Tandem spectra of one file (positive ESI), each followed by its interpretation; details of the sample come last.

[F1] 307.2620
57.0707 168 C4H9+
67.0549 99 C5H7+
69.0707 252 C5H9+
81.0707 491 C6H9+
83.0864 185 C6H11+
93.0697 552 C7H9+
95.0854 858 C7H11+
97.1017 154 C7H13+
105.0705 156 C8H9+
107.0855 585 C8H11+
109.1011 824 C8H13+
119.0870 218
121.1011 497 C9H13+
123.1168 395 C9H15+
127.1130 281
133.1026 206
135.1169 330 C10H15+
143.1085 197
147.1187 262
149.1325 999 C11H17+
151.1500 202
161.1343 192
187.1501 95
203.1799 343 C15H23+
205.1978 101
220.9060 381
271.2457 247
289.2573 209
ID: Likely formula C20H34O2 ([M+H]+, ion C20H35O2+). Confidence 0.81. Eluted at 4.0 min.

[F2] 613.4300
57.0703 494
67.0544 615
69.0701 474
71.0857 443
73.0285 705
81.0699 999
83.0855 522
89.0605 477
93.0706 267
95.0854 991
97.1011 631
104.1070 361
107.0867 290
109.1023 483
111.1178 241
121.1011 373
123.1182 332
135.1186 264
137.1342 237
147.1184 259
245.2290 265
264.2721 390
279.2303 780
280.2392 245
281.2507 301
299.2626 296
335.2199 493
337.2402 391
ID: Small ions: 121.1011 C9H13+, 104.1070 C5H14NO+, 97.1011 C7H13+, 95.0854 C7H11+, 93.0706 C7H9+, 89.0605 C4H9O2+, 83.0855 C6H11+, 81.0699 C6H9+, 73.0285 C3H5O2+, 71.0857 C5H11+, 69.0701 C5H9+, 67.0544 C5H7+, 57.0703 C4H9+. Commonly read as 104.1070 (choline), 89.0605 (polyethylene glycol unit), though other structures fit. No formula scored well. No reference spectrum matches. Eluted at 5.7 min.

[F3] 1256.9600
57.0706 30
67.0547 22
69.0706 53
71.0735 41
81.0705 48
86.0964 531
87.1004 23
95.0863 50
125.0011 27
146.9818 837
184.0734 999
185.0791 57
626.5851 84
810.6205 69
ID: Small ions: 86.0964 C5H12N+, 69.0706 C5H9+. No formula scored well. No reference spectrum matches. Eluted at 5.7 min.

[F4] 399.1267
57.0704 83 C4H9+
71.0858 433 C5H11+
85.1019 235 C6H13+
101.0605 209 C5H9O2+
110.0721 111
111.0453 309
129.0561 310
147.0658 187 C6H11O4+
171.8042 56
184.0746 70
199.0241 82 C8H7O6+
223.0938 999 C10H16NaO4+
224.0991 78
ID: Best ion formula, uncertain: C16H24NaO10+. This ion alone may not settle the call. Confidence 0.71. Eluted at 1.5 min.

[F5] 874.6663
55.0547 50 C4H7+
57.0339 48 C3H5O+
57.0703 134 C4H9+
67.0545 60 C5H7+
69.0701 115 C5H9+
71.0737 24
71.0857 115 C5H11+
81.0699 88 C6H9+
83.0855 78 C6H11+
85.1011 74 C6H13+
86.0964 516 C5H12N+
87.1003 21
95.0853 79 C7H11+
97.1011 88 C7H13+
109.1023 37
111.1177 29
124.9998 49 C2H6O4P+
146.9817 572
184.0503 30
184.0733 999 C5H15NO4P+
185.0793 31
624.5779 23
691.6091 33
815.6025 29
816.6107 32
ID: Likely formula C52H92NO7P ([M+H]+, ion C52H93NO7P+). Class: Glycerophospholipids. A better scan would help confirm this. Confidence 0.91. Eluted at 5.9 min.

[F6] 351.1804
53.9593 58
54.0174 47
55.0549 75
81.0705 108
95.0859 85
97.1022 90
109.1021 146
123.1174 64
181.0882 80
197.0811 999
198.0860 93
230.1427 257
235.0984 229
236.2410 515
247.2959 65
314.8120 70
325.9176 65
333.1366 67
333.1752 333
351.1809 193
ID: Best ion formula, uncertain: C19H27O6+. The call may need more than this one scan. Eluted at 4.7 min.

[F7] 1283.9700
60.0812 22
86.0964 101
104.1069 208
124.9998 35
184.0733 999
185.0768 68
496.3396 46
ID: Small ions: 104.1069 C5H14NO+, 86.0964 C5H12N+. Commonly read as 104.1069 (choline), though other structures fit. No formula scored well. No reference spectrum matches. Eluted at 5.1 min.

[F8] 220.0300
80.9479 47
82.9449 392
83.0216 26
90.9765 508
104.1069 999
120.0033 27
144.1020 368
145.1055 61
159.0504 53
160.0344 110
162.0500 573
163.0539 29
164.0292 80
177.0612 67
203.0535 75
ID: No formula scored well. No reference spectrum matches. Eluted at 0.3 min.

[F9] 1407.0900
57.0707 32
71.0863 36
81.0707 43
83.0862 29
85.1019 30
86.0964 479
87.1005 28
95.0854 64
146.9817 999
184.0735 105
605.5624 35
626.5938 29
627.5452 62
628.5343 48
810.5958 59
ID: Small ions: 95.0854 C7H11+, 86.0964 C5H12N+. No formula scored well. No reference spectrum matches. Eluted at 5.9 min.

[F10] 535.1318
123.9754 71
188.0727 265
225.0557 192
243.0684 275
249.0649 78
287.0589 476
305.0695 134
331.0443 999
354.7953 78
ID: Candidate ion formulas, none certain: C23H27N4O7S2+ (94% of fragment height). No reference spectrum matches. Eluted at 0.8 min.

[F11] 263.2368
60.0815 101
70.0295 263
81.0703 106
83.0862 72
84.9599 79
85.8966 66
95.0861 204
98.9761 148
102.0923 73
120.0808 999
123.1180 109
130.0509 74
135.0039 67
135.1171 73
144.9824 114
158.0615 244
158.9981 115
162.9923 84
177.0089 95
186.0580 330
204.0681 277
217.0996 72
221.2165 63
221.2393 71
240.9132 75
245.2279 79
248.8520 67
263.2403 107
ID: Small ions: 135.1171 C10H15+, 95.0861 C7H11+, 83.0862 C6H11+, 81.0703 C6H9+, 60.0815 C3H10N+. No formula scored well. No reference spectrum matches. Eluted at 1.1 min.

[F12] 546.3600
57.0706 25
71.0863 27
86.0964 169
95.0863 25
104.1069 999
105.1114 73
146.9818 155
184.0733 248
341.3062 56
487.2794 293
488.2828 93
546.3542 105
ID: Small ions: 104.1069 C5H14NO+, 86.0964 C5H12N+. Commonly read as 104.1069 (choline), though other structures fit. No formula scored well. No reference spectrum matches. Eluted at 5.5 min.

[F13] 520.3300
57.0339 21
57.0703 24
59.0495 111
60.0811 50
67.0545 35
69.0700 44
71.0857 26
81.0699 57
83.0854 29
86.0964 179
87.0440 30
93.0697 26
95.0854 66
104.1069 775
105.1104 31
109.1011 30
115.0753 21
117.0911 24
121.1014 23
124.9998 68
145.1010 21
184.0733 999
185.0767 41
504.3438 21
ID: Small ions: 104.1069 C5H14NO+, 95.0854 C7H11+, 86.0964 C5H12N+, 81.0699 C6H9+, 59.0495 C3H7O+. Commonly read as 104.1069 (choline), though other structures fit. No formula scored well. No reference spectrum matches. Eluted at 5.5 min.

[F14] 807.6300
55.0548 22
67.0550 33
69.0707 36
71.0731 52
81.0707 36
86.0964 928 C5H12N+
87.1005 33
95.0863 37
104.1068 70 C5H14NO+
125.0013 48
146.9817 795 C2H5NaO4P+
184.0503 33
184.0733 999
185.0768 87
186.0800 25
364.3633 28
624.5684 300
625.5768 133
626.5837 225
748.5612 141 C42H80NNaO6P+
749.5636 87
750.5753 120 C42H82NNaO6P+
ID: Best ion formula, uncertain: C45H89N2NaO6P+. Confidence 0.61. Eluted at 5.2 min.

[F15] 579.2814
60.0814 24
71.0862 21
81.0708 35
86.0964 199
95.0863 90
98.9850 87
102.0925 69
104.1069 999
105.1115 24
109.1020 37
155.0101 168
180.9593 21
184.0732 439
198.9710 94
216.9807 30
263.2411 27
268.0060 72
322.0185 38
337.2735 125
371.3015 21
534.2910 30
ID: Small ions: 104.1069 C5H14NO+, 86.0964 C5H12N+. Commonly read as 104.1069 (choline), though other structures fit. No formula scored well. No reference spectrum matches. Eluted at 5.1 min.

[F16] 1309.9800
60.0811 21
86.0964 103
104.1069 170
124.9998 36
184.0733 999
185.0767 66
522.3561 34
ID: Small ions: 104.1069 C5H14NO+, 86.0964 C5H12N+. Commonly read as 104.1069 (choline), though other structures fit. No formula scored well. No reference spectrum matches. Eluted at 5.2 min.

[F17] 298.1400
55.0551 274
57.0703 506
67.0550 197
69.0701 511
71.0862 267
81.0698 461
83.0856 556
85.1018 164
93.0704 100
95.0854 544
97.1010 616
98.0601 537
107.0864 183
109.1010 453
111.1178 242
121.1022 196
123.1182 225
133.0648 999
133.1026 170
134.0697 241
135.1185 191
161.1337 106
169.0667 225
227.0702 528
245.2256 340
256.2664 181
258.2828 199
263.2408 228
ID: Small ions: 109.1010 C8H13+, 98.0601 C5H8NO+, 97.1010 C7H13+, 95.0854 C7H11+, 93.0704 C7H9+, 85.1018 C6H13+, 83.0856 C6H11+, 81.0698 C6H9+, 71.0862 C5H11+, 69.0701 C5H9+, 57.0703 C4H9+. No formula scored well. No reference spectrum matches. Eluted at 4.7 min.

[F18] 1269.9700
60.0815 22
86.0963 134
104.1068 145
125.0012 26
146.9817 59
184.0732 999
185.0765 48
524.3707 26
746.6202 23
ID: Small ions: 104.1068 C5H14NO+, 86.0963 C5H12N+. No formula scored well. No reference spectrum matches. Eluted at 5.4 min.

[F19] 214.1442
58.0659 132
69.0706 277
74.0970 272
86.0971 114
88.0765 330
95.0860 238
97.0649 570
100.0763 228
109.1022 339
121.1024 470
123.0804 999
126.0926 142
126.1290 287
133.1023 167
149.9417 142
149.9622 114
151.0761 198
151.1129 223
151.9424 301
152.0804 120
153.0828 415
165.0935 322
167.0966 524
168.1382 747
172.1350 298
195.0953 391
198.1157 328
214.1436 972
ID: Likely formula C11H19NO3 ([M+H]+, ion C11H20NO3+). Eluted at 3.2 min.

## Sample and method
Source: Homo sapiens
Acquired on: Q Exactive
Study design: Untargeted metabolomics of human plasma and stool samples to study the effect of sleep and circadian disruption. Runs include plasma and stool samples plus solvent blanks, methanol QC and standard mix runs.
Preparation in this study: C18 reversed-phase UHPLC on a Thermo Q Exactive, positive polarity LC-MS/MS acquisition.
Method: C18 RP-UHPLC, positive mode, Q Exactive
Material: blood plasma
Dataset: ONR HumanStudy
